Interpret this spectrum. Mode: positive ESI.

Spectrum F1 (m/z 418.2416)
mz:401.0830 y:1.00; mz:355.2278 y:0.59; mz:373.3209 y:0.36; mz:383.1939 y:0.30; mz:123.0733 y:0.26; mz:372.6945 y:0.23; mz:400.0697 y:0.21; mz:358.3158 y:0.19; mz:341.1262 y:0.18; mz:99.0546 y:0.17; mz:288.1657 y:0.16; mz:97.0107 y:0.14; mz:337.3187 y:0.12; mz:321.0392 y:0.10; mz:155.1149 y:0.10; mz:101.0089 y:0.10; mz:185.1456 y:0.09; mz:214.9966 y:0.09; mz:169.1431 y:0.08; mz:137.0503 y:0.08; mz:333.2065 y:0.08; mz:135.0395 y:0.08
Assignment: Fragments with one fitting formula: 99.0546 C4H7N2O+. No confident formula. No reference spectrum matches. RT 0.8 min.

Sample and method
Organism: Homo sapiens
Acquired on: LTQ Orbitrap Velos
Study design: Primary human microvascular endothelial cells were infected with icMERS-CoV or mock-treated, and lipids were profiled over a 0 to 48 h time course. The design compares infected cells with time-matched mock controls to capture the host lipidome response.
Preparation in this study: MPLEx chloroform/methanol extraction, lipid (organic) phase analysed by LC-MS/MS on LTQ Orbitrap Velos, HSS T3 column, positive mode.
Time: 36 h
Extract: MPLEx chloroform phase (lipids)
Material: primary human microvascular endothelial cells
Treatment: icMERS-CoV infection
Method: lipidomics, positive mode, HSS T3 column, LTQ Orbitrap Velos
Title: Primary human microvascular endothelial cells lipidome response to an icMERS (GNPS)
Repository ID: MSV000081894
